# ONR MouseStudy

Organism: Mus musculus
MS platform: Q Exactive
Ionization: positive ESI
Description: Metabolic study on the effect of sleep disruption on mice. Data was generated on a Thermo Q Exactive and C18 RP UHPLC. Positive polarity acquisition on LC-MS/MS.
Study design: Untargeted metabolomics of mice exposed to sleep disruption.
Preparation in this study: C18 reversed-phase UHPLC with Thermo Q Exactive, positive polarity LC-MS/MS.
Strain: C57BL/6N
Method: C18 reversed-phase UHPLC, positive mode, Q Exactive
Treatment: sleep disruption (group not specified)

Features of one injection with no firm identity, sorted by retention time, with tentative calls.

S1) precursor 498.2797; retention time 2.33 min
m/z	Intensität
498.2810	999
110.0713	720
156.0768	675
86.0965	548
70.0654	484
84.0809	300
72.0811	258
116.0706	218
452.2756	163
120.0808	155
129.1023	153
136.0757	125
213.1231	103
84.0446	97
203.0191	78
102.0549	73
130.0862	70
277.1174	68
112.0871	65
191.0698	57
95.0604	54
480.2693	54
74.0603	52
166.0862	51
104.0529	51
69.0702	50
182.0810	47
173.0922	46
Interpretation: Neutral losses: CH2O2 to 452.2756. Candidate ion formulas, none certain: C24H40N3O8+ 0.53. The first would be C24H39N3O8 as [M+H]+. Under C24H40N3O8+: main product ions: 480.2693 C24H38N3O7+, 452.2756 C23H38N3O6+, 277.1174 C14H17N2O4+, 213.1231 C10H17N2O3+, 203.0191 C7H7O7+, 191.0698 C11H11O3+, 182.0810 C9H12NO3+, 173.0922 C7H13N2O3+, 166.0862 C9H12NO2+, 156.0768 C6H10N3O2+, 136.0757 C8H10NO+, 130.0862 C6H12NO2+, 129.1023 C6H13N2O+, 120.0808 C8H10N+, 116.0706 C5H10NO2+, 112.0871 C5H10N3+, 110.0713 C5H8N3+, 102.0549 C4H8NO2+, 95.0604 C5H7N2+, 86.0965 C5H12N+, 84.0809 C5H10N+, 84.0446 C4H6NO+, 74.0603 C3H8NO+, 72.0811 C4H10N+, 70.0654 C4H8N+, 69.0702 C5H9+.

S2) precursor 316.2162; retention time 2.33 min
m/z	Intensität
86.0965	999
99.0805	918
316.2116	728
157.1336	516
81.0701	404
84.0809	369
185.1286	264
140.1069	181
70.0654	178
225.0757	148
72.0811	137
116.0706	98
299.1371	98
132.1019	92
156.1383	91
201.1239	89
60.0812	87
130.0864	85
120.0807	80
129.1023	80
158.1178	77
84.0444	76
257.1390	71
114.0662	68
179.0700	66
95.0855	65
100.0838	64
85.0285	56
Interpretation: By mass alone: 116.0706 C5H10NO2+, 95.0855 C7H11+, 86.0965 C5H12N+, 85.0285 C4H5O2+, 84.0809 C5H10N+, 84.0444 C4H6NO+, 81.0701 C6H9+, 72.0811 C4H10N+, 70.0654 C4H8N+, 60.0812 C3H10N+. Often a marker: 86.0965 (leucine or isoleucine immonium), 84.0809 (lysine or pipecolate immonium), 70.0654 (proline immonium); isomers are possible.

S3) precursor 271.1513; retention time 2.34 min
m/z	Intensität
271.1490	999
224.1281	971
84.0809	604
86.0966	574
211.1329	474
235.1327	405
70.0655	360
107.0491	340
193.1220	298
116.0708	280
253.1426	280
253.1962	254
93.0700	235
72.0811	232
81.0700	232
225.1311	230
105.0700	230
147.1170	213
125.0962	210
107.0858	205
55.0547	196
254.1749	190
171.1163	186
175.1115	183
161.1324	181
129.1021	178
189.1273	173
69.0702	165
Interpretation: Tentative composition C17H20NO2+. The selected precursor is its M+1 isotope peak.

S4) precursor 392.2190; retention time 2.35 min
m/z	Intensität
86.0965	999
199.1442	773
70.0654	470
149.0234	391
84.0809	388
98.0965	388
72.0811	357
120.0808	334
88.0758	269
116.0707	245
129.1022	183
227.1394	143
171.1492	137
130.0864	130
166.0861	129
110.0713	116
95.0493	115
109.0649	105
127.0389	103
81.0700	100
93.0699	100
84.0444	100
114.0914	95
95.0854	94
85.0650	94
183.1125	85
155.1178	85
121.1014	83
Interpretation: Tentative composition C20H30N3O5+.
Assigned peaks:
m/z 227.1394 C11H19N2O3+ (C9H11NO2 lost)
m/z 199.1442 C10H19N2O2+ (C10H11NO3 lost)
m/z 183.1125 C9H15N2O2+
m/z 171.1492 C9H19N2O+
m/z 166.0861 C9H12NO2+
m/z 155.1178 C8H15N2O+
m/z 149.0234 C8H5O3+
m/z 130.0864 C6H12NO2+
m/z 129.1022 C6H13N2O+
m/z 127.0389 C6H7O3+
m/z 120.0808 C8H10N+
m/z 116.0707 C5H10NO2+
m/z 114.0914 C6H12NO+
m/z 110.0713 C5H8N3+
m/z 109.0649 C7H9O+
m/z 98.0965 C6H12N+
m/z 95.0854 C7H11+
m/z 95.0493 C6H7O+
m/z 93.0699 C7H9+
m/z 88.0758 C4H10NO+
m/z 86.0965 C5H12N+
m/z 85.0650 C5H9O+
m/z 84.0809 C5H10N+
m/z 84.0444 C4H6NO+
m/z 81.0700 C6H9+
m/z 72.0811 C4H10N+
m/z 70.0654 C4H8N+

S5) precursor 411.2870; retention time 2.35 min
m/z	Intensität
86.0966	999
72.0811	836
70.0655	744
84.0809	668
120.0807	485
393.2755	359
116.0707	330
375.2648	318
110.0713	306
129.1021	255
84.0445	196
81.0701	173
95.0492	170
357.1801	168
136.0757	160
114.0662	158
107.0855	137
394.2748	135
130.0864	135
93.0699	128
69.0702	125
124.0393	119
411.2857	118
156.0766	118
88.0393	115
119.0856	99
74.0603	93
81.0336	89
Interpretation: Tentative composition C22H39N2O5+.
Assigned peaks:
m/z 411.2857 C22H39N2O5+ precursor
m/z 393.2755 C22H37N2O4+ (H2O lost)
m/z 375.2648 C22H35N2O3+ (2 H2O lost)
m/z 136.0757 C8H10NO+
m/z 130.0864 C6H12NO2+
m/z 129.1021 C6H13N2O+
m/z 124.0393 C6H6NO2+
m/z 120.0807 C8H10N+
m/z 119.0856 C9H11+
m/z 116.0707 C5H10NO2+
m/z 107.0855 C8H11+
m/z 95.0492 C6H7O+
m/z 93.0699 C7H9+
m/z 88.0393 C3H6NO2+
m/z 86.0966 C5H12N+
m/z 84.0809 C5H10N+
m/z 84.0445 C4H6NO+
m/z 81.0701 C6H9+
m/z 81.0336 C5H5O+
m/z 74.0603 C3H8NO+
m/z 72.0811 C4H10N+
m/z 70.0655 C4H8N+
m/z 69.0702 C5H9+

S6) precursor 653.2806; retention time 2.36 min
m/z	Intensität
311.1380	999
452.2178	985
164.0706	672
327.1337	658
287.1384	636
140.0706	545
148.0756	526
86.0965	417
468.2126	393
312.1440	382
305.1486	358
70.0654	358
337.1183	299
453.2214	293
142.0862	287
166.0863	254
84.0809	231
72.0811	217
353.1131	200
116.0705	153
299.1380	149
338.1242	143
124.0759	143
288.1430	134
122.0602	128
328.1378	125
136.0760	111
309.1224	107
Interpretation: Tentative composition C33H41N4O10+.
Assigned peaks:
m/z 468.2126 C25H30N3O6+ (C8H11NO4 lost)
m/z 452.2178 C25H30N3O5+
m/z 353.1131 C19H17N2O5+
m/z 337.1183 C19H17N2O4+
m/z 327.1337 C18H19N2O4+
m/z 311.1380 C18H19N2O3+
m/z 309.1224 C18H17N2O3+
m/z 305.1486 C16H21N2O4+
m/z 299.1380 C17H19N2O3+
m/z 287.1384 C16H19N2O3+
m/z 166.0863 C9H12NO2+
m/z 164.0706 C9H10NO2+
m/z 148.0756 C9H10NO+
m/z 142.0862 C7H12NO2+
m/z 140.0706 C7H10NO2+
m/z 136.0760 C8H10NO+
m/z 124.0759 C7H10NO+
m/z 122.0602 C7H8NO+
m/z 116.0705 C5H10NO2+
m/z 86.0965 C5H12N+
m/z 84.0809 C5H10N+
m/z 72.0811 C4H10N+
m/z 70.0654 C4H8N+

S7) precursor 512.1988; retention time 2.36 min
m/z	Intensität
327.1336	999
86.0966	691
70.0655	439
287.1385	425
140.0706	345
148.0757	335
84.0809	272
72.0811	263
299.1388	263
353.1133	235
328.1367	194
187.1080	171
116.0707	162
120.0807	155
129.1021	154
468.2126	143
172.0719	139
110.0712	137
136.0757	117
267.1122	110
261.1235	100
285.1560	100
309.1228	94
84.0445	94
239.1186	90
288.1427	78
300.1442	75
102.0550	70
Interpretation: Tentative composition C26H30N3O8+. A better scan would help confirm this.
Assigned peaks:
m/z 468.2126 C25H30N3O6+ (CO2 lost)
m/z 353.1133 C19H17N2O5+ (C7H13NO3 lost)
m/z 327.1336 C18H19N2O4+ (C8H11NO4 lost)
m/z 309.1228 C18H17N2O3+
m/z 299.1388 C17H19N2O3+
m/z 287.1385 C16H19N2O3+
m/z 267.1122 C16H15N2O2+
m/z 261.1235 C14H17N2O3+
m/z 239.1186 C15H15N2O+
m/z 187.1080 C8H15N2O3+
m/z 172.0719 C6H10N3O3+
m/z 148.0757 C9H10NO+
m/z 140.0706 C7H10NO2+
m/z 136.0757 C8H10NO+
m/z 129.1021 C6H13N2O+
m/z 120.0807 C8H10N+
m/z 116.0707 C5H10NO2+
m/z 110.0712 C5H8N3+
m/z 102.0550 C4H8NO2+
m/z 86.0966 C5H12N+
m/z 84.0809 C5H10N+
m/z 84.0445 C4H6NO+
m/z 72.0811 C4H10N+
m/z 70.0655 C4H8N+

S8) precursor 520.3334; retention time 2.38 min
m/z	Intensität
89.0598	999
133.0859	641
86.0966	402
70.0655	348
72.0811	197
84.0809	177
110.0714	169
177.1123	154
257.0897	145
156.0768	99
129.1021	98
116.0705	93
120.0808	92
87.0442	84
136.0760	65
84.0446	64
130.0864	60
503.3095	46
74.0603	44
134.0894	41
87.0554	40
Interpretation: Tentative composition C22H50NO12+. Class: Organooxygen compounds.
Assigned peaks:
m/z 503.3095 C22H47O12+ (NH3 lost)
m/z 257.0897 C11H15NO6+•
m/z 177.1123 C8H17O4+
m/z 89.0598 C4H9O2+
m/z 87.0442 C4H7O2+

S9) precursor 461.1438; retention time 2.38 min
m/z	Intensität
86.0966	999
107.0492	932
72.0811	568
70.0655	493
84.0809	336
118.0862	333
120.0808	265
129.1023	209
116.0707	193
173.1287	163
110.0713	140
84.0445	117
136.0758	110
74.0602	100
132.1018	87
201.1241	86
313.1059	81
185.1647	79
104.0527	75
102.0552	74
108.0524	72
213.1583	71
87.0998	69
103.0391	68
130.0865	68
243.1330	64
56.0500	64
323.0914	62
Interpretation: By mass alone: 120.0808 C8H10N+, 118.0862 C5H12NO2+, 116.0707 C5H10NO2+, 103.0391 C4H7O3+, 102.0552 C4H8NO2+, 86.0966 C5H12N+, 84.0809 C5H10N+, 84.0445 C4H6NO+, 74.0602 C3H8NO+, 72.0811 C4H10N+, 70.0655 C4H8N+, 56.0500 C3H6N+. Often a marker: 120.0808 (phenylalanine immonium), 86.0966 (leucine or isoleucine immonium), 84.0809 (lysine or pipecolate immonium); isomers are possible.

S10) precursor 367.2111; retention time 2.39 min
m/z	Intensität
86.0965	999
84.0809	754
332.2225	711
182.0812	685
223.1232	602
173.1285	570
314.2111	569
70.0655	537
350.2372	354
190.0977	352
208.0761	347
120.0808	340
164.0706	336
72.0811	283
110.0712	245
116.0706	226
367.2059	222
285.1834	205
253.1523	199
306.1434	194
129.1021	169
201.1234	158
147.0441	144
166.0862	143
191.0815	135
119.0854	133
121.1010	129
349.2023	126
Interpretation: Neutral losses: H2O to 349.2023. By mass alone: 120.0808 C8H10N+, 119.0854 C9H11+, 116.0706 C5H10NO2+, 86.0965 C5H12N+, 84.0809 C5H10N+, 72.0811 C4H10N+, 70.0655 C4H8N+. Often a marker: 120.0808 (phenylalanine immonium), 86.0965 (leucine or isoleucine immonium), 84.0809 (lysine or pipecolate immonium); isomers are possible.

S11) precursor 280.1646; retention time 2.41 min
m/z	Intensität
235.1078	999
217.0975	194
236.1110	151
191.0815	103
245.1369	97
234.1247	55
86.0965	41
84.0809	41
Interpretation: Tentative composition C14H22N3O3+.
Assigned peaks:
m/z 235.1078 C12H15N2O3+ (C2H7N lost)
m/z 234.1247 C12H16N3O2+ (C2H6O lost)
m/z 217.0975 C12H13N2O2+ (C2H9NO lost)
m/z 191.0815 C10H11N2O2+ (C4H11NO lost)
m/z 86.0965 C5H12N+ (C9H10N2O3 lost)
m/z 84.0809 C5H10N+ (C9H12N2O3 lost)

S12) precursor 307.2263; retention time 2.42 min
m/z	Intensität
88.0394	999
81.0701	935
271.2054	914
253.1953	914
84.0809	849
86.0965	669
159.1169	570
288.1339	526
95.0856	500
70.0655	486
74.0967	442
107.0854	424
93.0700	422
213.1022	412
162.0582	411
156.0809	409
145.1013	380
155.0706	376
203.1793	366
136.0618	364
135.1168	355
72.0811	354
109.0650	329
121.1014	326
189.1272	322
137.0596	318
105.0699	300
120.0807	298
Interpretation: Neutral losses: 2 H2O to 271.2054, 3 H2O to 253.1953. By mass alone: 159.1169 C12H15+, 145.1013 C11H13+, 135.1168 C10H15+, 107.0854 C8H11+, 105.0699 C8H9+, 95.0856 C7H11+, 93.0700 C7H9+, 88.0394 C3H6NO2+, 86.0965 C5H12N+, 84.0809 C5H10N+, 81.0701 C6H9+, 74.0967 C4H12N+, 72.0811 C4H10N+, 70.0655 C4H8N+. Often a marker: 86.0965 (leucine or isoleucine immonium), 84.0809 (lysine or pipecolate immonium), 70.0655 (proline immonium); isomers are possible.

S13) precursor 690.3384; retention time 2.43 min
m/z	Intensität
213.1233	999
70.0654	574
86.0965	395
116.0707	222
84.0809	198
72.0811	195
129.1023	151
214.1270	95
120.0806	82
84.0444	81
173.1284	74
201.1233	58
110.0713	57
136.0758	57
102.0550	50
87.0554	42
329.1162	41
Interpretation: Tentative composition C30H52N5O11S+. A better scan would help confirm this.
Assigned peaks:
m/z 213.1233 C10H17N2O3+
m/z 201.1233 C9H17N2O3+
m/z 173.1284 C8H17N2O2+
m/z 136.0758 C8H10NO+
m/z 129.1023 C6H13N2O+
m/z 120.0806 C8H10N+
m/z 116.0707 C5H10NO2+
m/z 110.0713 C5H8N3+
m/z 102.0550 C4H8NO2+
m/z 87.0554 C3H7N2O+
m/z 86.0965 C5H12N+
m/z 84.0809 C5H10N+
m/z 84.0444 C4H6NO+
m/z 72.0811 C4H10N+
m/z 70.0654 C4H8N+

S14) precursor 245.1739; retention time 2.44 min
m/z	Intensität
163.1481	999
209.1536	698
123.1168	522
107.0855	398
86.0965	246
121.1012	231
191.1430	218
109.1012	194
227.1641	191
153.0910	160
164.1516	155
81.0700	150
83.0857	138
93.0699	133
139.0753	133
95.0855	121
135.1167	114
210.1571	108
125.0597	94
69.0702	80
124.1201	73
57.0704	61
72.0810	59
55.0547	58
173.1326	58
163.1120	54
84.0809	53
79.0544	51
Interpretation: Neutral losses: H2O to 227.1641, 2 H2O to 209.1536, 3 H2O to 191.1430. By mass alone: 123.1168 C9H15+, 109.1012 C8H13+, 95.0855 C7H11+, 86.0965 C5H12N+, 84.0809 C5H10N+, 83.0857 C6H11+, 81.0700 C6H9+, 72.0810 C4H10N+, 69.0702 C5H9+, 57.0704 C4H9+, 55.0547 C4H7+. Often a marker: 86.0965 (leucine or isoleucine immonium); isomers are possible.

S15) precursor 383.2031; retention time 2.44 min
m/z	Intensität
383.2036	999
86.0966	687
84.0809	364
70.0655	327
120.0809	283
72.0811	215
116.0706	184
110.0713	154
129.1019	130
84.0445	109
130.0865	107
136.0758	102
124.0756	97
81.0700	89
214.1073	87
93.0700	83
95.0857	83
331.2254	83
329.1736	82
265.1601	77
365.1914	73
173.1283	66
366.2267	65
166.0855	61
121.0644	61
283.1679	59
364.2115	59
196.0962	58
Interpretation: Neutral losses: H2O to 365.1914, 3 H2O to 329.1736. By mass alone: 120.0809 C8H10N+, 116.0706 C5H10NO2+, 95.0857 C7H11+, 93.0700 C7H9+, 86.0966 C5H12N+, 84.0809 C5H10N+, 84.0445 C4H6NO+, 81.0700 C6H9+, 72.0811 C4H10N+, 70.0655 C4H8N+. Often a marker: 120.0809 (phenylalanine immonium), 86.0966 (leucine or isoleucine immonium), 84.0809 (lysine or pipecolate immonium); isomers are possible.

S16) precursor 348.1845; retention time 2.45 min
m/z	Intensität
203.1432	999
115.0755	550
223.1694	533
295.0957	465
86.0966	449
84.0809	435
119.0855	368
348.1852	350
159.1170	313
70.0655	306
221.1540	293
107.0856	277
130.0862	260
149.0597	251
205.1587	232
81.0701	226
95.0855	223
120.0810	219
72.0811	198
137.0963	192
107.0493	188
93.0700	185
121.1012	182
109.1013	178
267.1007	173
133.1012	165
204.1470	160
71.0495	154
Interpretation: Tentative composition C16H30NO5S+. A better scan would help confirm this.
Assigned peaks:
m/z 348.1852 C16H30NO5S+ precursor
m/z 223.1694 C14H23O2+ (C2H7NO3S lost)
m/z 221.1540 C14H21O2+ (C2H9NO3S lost)
m/z 205.1587 C14H21O+ (C2H9NO4S lost)
m/z 203.1432 C14H19O+ (C2H11NO4S lost)
m/z 159.1170 C12H15+ (C4H15NO5S lost)
m/z 149.0597 C9H9O2+ (C7H21NO3S lost)
m/z 137.0963 C9H13O+
m/z 130.0862 C6H12NO2+
m/z 120.0810 C8H10N+
m/z 119.0855 C9H11+
m/z 115.0755 C6H11O2+
m/z 109.1013 C8H13+
m/z 107.0856 C8H11+
m/z 107.0493 C7H7O+
m/z 95.0855 C7H11+
m/z 93.0700 C7H9+
m/z 86.0966 C5H12N+
m/z 84.0809 C5H10N+
m/z 81.0701 C6H9+
m/z 72.0811 C4H10N+
m/z 71.0495 C4H7O+
m/z 70.0655 C4H8N+

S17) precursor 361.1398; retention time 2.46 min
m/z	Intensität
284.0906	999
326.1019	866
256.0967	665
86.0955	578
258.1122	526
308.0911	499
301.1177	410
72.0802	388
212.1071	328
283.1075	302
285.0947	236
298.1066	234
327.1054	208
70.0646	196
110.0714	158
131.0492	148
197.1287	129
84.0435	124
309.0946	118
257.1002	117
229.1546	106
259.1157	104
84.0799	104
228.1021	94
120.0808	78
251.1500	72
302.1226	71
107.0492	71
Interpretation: Neutral losses: H2O + NH3 to 326.1019, C2H4O2 to 301.1177. By mass alone: 120.0808 C8H10N+, 86.0955 C5H12N+, 84.0799 C5H10N+, 72.0802 C4H10N+, 70.0646 C4H8N+. Often a marker: 86.0955 (leucine or isoleucine immonium), 70.0646 (proline immonium); isomers are possible. Candidate ion formulas, none certain: C18H21N2O6+ 0.18.

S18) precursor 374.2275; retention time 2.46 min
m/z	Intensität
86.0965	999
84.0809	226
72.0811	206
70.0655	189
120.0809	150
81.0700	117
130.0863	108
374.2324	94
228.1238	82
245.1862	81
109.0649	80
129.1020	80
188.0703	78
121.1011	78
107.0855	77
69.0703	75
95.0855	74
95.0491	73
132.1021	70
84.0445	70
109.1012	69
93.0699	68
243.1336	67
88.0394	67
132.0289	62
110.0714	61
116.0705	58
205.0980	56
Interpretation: Ion C17H32N3O6+, likely [M+H]+ of C17H31N3O6; structure open. A better scan would help confirm this.
Assigned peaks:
m/z 374.2324 C17H32N3O6+ precursor
m/z 245.1862 C12H25N2O3+ (C5H7NO3 lost)
m/z 243.1336 C11H19N2O4+ (C6H13NO2 lost)
m/z 228.1238 C11H18NO4+ (C6H14N2O2 lost)
m/z 205.0980 C11H13N2O2+ (C6H19NO4 lost)
m/z 188.0703 C11H10NO2+ (C6H22N2O4 lost)
m/z 132.1021 C6H14NO2+
m/z 132.0289 C4H6NO4+
m/z 130.0863 C6H12NO2+
m/z 129.1020 C6H13N2O+
m/z 120.0809 C8H10N+
m/z 116.0705 C5H10NO2+
m/z 110.0714 C5H8N3+
m/z 109.1012 C8H13+
m/z 109.0649 C7H9O+
m/z 107.0855 C8H11+
m/z 95.0855 C7H11+
m/z 95.0491 C6H7O+
m/z 93.0699 C7H9+
m/z 88.0394 C3H6NO2+
m/z 86.0965 C5H12N+
m/z 84.0809 C5H10N+
m/z 84.0445 C4H6NO+
m/z 81.0700 C6H9+
m/z 72.0811 C4H10N+
m/z 70.0655 C4H8N+
m/z 69.0703 C5H9+

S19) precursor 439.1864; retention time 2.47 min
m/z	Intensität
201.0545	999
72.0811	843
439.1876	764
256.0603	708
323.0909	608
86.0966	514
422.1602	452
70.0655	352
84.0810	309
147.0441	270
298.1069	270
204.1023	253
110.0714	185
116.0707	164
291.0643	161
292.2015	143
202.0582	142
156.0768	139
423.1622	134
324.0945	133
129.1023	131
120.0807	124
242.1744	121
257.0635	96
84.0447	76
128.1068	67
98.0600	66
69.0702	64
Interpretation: Ion C24H27N2O6+, likely [M+H]+ of C24H26N2O6; structure open.
Assigned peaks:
m/z 439.1876 C24H27N2O6+ precursor
m/z 422.1602 C24H24NO6+ (NH3 lost)
m/z 323.0909 C19H15O5+ (C5H12N2O lost)
m/z 298.1069 C17H16NO4+ (C7H11NO2 lost)
m/z 291.0643 C18H11O4+ (C6H16N2O2 lost)
m/z 256.0603 C14H10NO4+ (C10H17NO2 lost)
m/z 204.1023 C12H14NO2+
m/z 201.0545 C12H9O3+
m/z 147.0441 C9H7O2+
m/z 129.1023 C6H13N2O+
m/z 128.1068 C7H14NO+
m/z 120.0807 C8H10N+
m/z 116.0707 C5H10NO2+
m/z 98.0600 C5H8NO+
m/z 86.0966 C5H12N+
m/z 84.0810 C5H10N+
m/z 84.0447 C4H6NO+
m/z 72.0811 C4H10N+
m/z 70.0655 C4H8N+
m/z 69.0702 C5H9+
